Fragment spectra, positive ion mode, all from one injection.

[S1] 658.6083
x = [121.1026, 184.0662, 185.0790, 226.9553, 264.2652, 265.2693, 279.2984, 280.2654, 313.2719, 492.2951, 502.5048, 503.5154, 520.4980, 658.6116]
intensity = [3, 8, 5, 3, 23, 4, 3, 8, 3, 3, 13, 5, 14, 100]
assignment = ["C9H13+", "", "", "", "", "", "", "C18H34NO+", "C19H37O3+", "", "", "", "", "C41H81NNaO3+ (precursor)"]
Which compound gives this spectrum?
Likely the lipid Cer 41:1;O2 (C41H81NO3, [M+Na]+). Another ion of the same compound would help confirm this. Elutes at 507 s.

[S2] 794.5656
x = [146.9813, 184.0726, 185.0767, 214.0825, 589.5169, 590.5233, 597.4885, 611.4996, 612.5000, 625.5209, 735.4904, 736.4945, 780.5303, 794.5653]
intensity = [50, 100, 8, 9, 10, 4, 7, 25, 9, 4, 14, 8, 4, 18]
assignment = ["", "C5H15NO4P+", "", "C6H17NO5P+", "", "", "", "", "", "", "C42H72O8P+ (loss of C3H9N)", "C41H71NO8P+ (loss of C4H10)", "", "C45H81NO8P+ (precursor)"]
Best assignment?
Tentative composition C45H81NO8P+. A better scan would help confirm this. Elutes at 509 s.

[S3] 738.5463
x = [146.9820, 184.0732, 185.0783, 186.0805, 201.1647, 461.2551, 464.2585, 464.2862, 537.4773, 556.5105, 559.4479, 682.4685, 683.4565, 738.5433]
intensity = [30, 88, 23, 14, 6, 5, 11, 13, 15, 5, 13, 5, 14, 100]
assignment = ["", "", "", "", "C15H21+", "", "", "C26H43NO4P+", "", "C37H66NO2+ (loss of C5H11O5P)", "", "", "", "C42H77NO7P+ (precursor)"]
Best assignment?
Likely the lipid PC O-34:5 (C42H76NO7P, [M+H]+). A better scan would help confirm this. Elutes at 512 s.

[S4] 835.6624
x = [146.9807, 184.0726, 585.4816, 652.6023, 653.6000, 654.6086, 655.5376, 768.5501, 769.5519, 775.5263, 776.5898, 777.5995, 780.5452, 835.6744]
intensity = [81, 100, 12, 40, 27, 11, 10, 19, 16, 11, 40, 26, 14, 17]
assignment = ["", "C5H15NO4P+", "", "C44H78NO2+ (loss of C5H14NO4P)", "", "", "", "", "", "", "C46H83NO6P+ (loss of C3H9N)", "", "", "C49H92N2O6P+ (precursor)"]
Identity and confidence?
A weak lead: SM 44:5;O2, C49H91N2O6P, [M+H]+. Elutes at 513 s.

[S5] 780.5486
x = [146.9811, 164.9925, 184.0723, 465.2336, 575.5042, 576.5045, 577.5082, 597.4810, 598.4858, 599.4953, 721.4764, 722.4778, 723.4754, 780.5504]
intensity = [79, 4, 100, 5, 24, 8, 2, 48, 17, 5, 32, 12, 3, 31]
assignment = ["C2H5NaO4P+", "", "", "C23H39NaO6P+", "", "", "", "", "", "", "C39H71NaO8P+ (loss of C3H9N)", "", "", "C42H80NNaO8P+ (precursor)"]
Annotation?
Tentative composition C42H80NNaO8P+. Class: Glycerophospholipids. Elutes at 515 s.

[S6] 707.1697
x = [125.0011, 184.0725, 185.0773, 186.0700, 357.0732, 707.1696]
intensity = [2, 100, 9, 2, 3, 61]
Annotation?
Likely siloxane background ion. A better scan would help confirm this. Elutes at 517 s.

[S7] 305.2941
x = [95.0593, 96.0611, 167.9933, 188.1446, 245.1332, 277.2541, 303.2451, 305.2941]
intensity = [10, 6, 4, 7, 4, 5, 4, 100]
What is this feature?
The ion is C20H37N2+. A better scan would help confirm this. Elutes at 521 s.

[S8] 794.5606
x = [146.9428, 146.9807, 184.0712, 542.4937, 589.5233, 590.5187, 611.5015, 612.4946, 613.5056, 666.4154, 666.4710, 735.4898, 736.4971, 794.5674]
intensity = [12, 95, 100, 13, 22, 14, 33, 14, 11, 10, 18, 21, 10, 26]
assignment = ["", "", "C5H15NO4P+", "C36H64NO2+", "C38H69O4+", "", "", "", "", "C36H61NO8P+ (loss of C9H20)", "", "C42H72O8P+ (loss of C3H9N)", "C41H71NO8P+ (loss of C4H10)", "C45H81NO8P+ (precursor)"]
What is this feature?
Tentative composition C45H81NO8P+. Elutes at 532 s.

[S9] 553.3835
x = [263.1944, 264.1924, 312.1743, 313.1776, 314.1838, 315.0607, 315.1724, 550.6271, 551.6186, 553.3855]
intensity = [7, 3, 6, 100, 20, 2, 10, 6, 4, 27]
assignment = ["", "", "", "C15H30NaO3S+", "", "", "", "", "", "C30H58NaO5S+ (precursor)"]
What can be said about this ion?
Tentative composition C30H58NaO5S+. Elutes at 533 s.
Ranked candidates for C30H58O5S [M+Na]+: 0.35 Didodecyl 3,3'-sulphinylbispropionate, CCCCCCCCCCCCOC(=O)CC[S+]([O-])CCC(=O)OCCCCCCCCCCCC; 0.65 something else

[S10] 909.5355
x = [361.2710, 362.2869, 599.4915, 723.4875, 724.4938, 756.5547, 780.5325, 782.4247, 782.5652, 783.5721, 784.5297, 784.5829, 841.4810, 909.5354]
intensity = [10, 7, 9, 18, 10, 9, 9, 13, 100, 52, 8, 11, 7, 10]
assignment = ["", "", "", "", "", "", "", "", "", "", "", "", "C42H75NaO13P+ (loss of C5H8)", "C47H83NaO13P+ (precursor)"]
What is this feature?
Tentative composition C47H83NaO13P+. Another ion of the same compound would help confirm this. Elutes at 537 s.

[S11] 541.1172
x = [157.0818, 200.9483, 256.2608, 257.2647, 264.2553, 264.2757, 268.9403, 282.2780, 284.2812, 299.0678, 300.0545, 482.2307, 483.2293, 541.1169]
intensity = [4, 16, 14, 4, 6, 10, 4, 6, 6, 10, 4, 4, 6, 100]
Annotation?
Likely siloxane background ion. A better scan would help confirm this. Elutes at 561 s.

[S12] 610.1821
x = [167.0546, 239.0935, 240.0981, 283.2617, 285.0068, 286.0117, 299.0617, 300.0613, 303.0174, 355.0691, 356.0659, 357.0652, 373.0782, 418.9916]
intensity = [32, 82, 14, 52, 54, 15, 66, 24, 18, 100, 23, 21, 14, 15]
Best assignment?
Likely siloxane background ion. A better scan would help confirm this. Elutes at 589 s.

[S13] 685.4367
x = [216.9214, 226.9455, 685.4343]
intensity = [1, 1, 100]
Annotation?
Tentative composition C42H63NaO4P+. Another ion of the same compound would help confirm this. Elutes at 591 s.

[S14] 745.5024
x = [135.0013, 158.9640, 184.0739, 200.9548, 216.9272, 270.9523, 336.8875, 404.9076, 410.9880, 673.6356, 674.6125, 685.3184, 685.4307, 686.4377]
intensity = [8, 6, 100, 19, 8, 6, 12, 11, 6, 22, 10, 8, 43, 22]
assignment = ["", "", "", "", "", "", "", "", "", "", "", "", "", "C36H65NO9P+ (loss of C3H9N)"]
Identity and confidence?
Tentative composition C39H74N2O9P+. A better scan would help confirm this. Elutes at 592 s.

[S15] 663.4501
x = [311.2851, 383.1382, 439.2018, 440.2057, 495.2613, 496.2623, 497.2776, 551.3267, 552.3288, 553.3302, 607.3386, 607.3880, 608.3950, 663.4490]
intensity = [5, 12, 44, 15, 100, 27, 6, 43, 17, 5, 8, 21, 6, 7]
assignment = ["", "C22H24O4P+", "C26H32O4P+", "", "C30H40O4P+ (loss of C12H24)", "", "C30H42O4P+ (loss of C12H22)", "C34H48O4P+ (loss of C8H16)", "", "", "", "C38H56O4P+ (loss of C4H8)", "", "C42H64O4P+ (precursor)"]
Which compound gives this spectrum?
[M+H]+ of C42H63O4P, probably Tris(2,4-di-tert-butylphenyl)phosphate, CC(C)(C)c1ccc(OP(=O)(Oc2ccc(C(C)(C)C)cc2C(C)(C)C)Oc2ccc(C(C)(C)C)cc2C(C)(C)C)c(C(C)(C)C)c1. Elutes at 594 s.
Ranked candidates for C42H63O4P [M+H]+: 0.83 Tris(2,4-di-tert-butylphenyl)phosphate, CC(C)(C)c1ccc(OP(=O)(Oc2ccc(C(C)(C)C)cc2C(C)(C)C)Oc2ccc(C(C)(C)C)cc2C(C)(C)C)c(C(C)(C)C)c1; 0.17 something else

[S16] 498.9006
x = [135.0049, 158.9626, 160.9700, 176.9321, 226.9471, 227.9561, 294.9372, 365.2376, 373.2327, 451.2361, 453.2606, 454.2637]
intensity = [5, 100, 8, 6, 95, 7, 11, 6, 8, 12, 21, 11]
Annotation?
Likely inorganic or metal-containing ion. Elutes at 601 s.

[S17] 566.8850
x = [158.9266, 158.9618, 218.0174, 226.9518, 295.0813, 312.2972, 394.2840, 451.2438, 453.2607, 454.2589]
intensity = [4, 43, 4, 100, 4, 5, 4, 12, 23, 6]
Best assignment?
Likely inorganic or metal-containing ion. Elutes at 613 s.

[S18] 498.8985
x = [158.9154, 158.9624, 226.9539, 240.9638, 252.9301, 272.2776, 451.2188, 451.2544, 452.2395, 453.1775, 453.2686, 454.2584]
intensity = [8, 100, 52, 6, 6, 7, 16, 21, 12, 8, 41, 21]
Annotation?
Likely inorganic or metal-containing ion. A better scan would help confirm this. Elutes at 631 s.

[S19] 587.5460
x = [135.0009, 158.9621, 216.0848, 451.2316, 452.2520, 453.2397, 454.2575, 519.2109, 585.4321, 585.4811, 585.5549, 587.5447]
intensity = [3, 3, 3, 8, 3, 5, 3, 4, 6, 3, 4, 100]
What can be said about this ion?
Likely inorganic or metal-containing ion. A better scan would help confirm this. Elutes at 633 s.

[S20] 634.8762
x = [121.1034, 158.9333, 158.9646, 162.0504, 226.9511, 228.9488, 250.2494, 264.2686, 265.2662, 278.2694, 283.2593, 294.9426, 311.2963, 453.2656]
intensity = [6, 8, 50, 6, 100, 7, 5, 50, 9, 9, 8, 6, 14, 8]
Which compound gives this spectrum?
Likely inorganic or metal-containing ion. Elutes at 636 s.

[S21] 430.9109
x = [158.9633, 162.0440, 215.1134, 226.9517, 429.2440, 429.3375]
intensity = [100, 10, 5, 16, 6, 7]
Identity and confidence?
Probably not a sample metabolite as such: salt cluster ion, C6O6F9Na4+. Elutes at 639 s.

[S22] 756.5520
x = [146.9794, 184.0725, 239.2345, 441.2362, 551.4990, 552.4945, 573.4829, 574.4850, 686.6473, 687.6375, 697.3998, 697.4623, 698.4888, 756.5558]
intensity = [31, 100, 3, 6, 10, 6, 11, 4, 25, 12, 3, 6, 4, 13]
assignment = ["", "C5H15NO4P+", "", "C23H38O6P+", "", "", "", "", "", "", "", "", "", "C42H79NO8P+ (precursor)"]
Best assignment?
Likely formula C42H78NO8P ([M+H]+, ion C42H79NO8P+). Elutes at 649 s.

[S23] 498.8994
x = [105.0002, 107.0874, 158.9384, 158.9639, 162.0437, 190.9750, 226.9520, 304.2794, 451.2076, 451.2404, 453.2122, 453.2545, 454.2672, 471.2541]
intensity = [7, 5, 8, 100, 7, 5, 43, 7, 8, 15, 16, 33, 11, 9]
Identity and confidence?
Likely inorganic or metal-containing ion. Elutes at 661 s.

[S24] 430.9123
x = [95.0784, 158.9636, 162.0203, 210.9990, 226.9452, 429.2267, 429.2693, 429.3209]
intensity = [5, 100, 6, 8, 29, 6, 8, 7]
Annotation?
Likely inorganic or metal-containing ion. Elutes at 672 s.

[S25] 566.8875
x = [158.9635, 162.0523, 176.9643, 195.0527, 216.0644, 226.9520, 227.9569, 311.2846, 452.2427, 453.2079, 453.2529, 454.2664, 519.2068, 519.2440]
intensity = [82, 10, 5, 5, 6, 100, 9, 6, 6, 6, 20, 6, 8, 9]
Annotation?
Probably not a sample metabolite as such: salt cluster ion, C8O8F12Na5+. Elutes at 681 s.

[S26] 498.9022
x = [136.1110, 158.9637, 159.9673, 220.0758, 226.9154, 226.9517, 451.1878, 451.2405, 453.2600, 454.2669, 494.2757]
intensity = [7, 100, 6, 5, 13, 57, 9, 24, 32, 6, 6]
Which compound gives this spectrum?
Likely inorganic or metal-containing ion. A better scan would help confirm this. Elutes at 692 s.

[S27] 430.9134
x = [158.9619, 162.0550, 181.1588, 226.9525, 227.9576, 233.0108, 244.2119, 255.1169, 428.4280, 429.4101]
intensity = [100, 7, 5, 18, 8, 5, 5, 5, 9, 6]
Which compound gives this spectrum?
Probably not a sample metabolite as such: salt cluster ion, C6O6F9Na4+. Elutes at 703 s.

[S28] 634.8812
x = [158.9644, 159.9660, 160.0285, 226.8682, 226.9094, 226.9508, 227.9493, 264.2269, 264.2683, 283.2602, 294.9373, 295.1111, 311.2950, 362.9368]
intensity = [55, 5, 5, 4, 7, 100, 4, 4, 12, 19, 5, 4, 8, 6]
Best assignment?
Likely inorganic or metal-containing ion. Elutes at 703 s.

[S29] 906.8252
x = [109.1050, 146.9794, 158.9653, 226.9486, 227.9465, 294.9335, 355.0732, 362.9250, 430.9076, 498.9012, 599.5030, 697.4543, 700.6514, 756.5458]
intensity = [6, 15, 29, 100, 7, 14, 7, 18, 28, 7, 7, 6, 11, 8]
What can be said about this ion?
Probably not a sample metabolite as such: salt cluster ion, C13H13O26Na14+. A better scan would help confirm this. Elutes at 711 s.

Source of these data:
Source given for the study: animalia
Instrument: maXis
Preparation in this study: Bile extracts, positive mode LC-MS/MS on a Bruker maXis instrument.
Method: positive mode LC-MS/MS, maXis
Material: bile
Title: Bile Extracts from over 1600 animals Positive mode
